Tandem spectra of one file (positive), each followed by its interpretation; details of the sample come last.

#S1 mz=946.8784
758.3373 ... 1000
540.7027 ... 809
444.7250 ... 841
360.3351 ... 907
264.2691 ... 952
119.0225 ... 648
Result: Tentative composition C60H116NO6+. It comes off at 804 s. Energy setting: 35.

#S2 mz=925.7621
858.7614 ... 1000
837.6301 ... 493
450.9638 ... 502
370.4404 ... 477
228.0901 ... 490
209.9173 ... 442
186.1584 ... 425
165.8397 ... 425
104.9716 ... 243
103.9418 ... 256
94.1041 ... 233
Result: Composition C57H106KO6+; not identified further. Another ion of the same compound would help confirm this. Some main peaks are unassigned, so the spectrum may be mixed. It comes off at 803 s. Energy setting: 35.

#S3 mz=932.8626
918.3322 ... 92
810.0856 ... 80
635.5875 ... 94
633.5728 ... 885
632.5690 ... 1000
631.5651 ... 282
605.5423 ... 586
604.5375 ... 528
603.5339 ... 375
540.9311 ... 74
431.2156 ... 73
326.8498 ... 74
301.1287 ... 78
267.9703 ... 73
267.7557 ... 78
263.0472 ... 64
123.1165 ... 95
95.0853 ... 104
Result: Composition C59H114NO6+; not identified further. It comes off at 803 s. Energy setting: 35.

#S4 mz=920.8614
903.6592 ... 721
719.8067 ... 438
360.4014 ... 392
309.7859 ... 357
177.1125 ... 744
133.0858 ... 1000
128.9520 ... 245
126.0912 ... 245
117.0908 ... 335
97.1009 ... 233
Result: Tentative composition C58H114NO6+. Estimated probability 0.55. It comes off at 801 s. Energy setting: 35.
Peak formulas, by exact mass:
- 117.0908 C6H13O2+
- 97.1009 C7H13+

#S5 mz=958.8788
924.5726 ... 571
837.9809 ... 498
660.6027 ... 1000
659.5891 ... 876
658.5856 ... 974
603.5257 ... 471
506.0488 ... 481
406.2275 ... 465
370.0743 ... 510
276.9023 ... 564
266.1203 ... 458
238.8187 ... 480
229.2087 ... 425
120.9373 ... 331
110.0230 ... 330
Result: Composition C61H116NO6+; not identified further. It comes off at 803 s. Energy setting: 35.

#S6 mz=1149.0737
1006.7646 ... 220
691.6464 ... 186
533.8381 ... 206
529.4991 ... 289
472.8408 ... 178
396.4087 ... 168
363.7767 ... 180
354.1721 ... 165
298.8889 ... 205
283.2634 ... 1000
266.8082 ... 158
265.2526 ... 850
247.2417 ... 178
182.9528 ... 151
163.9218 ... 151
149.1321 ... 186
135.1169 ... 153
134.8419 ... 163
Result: Small ions: 149.1321 C11H17+, 135.1169 C10H15+. No formula scored well. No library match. It comes off at 802 s. Energy setting: 35.

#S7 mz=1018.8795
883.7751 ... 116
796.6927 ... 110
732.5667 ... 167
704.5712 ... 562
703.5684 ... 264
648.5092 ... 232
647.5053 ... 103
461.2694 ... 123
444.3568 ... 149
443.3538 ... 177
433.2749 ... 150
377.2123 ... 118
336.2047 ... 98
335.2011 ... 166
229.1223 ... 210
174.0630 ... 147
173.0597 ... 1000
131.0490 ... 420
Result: Ion C66H116NO6+, likely [M+NH4]+ of C66H112O6; structure open. Estimated probability 0.70. It comes off at 802 s. Energy setting: 35.
Peak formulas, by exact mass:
- 883.7751 C57H103O6+ (C9H13N lost)
- 796.6927 C52H92O5+•
- 732.5667 C48H76O5+•
- 704.5712 C47H76O4+•
- 648.5092 C43H68O4+•
- 461.2694 C30H37O4+
- 443.3538 C32H45N+•
- 433.2749 C29H37O3+
- 377.2123 C28H27N+•
- 335.2011 C23H27O2+
- 229.1223 C15H17O2+
- 173.0597 C11H9O2+
- 131.0490 C9H7O+

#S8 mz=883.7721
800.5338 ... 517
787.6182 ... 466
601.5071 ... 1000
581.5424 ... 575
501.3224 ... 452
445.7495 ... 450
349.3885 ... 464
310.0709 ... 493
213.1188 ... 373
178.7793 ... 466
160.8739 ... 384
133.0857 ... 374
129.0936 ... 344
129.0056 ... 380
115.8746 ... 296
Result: Composition C55H104NaO6+; not identified further. Another ion of the same compound would help confirm this. Some main peaks are unassigned, so the spectrum may be mixed. It comes off at 801 s. Energy setting: 35.

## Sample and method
Source: Homo sapiens
Mass spectrometer: Obitrap ID-X Tribrid
Clinical group: deceased body donor
Decomposition stage: Skeletonised
Material: tibial bone
Time: 834 days post-mortem
Method: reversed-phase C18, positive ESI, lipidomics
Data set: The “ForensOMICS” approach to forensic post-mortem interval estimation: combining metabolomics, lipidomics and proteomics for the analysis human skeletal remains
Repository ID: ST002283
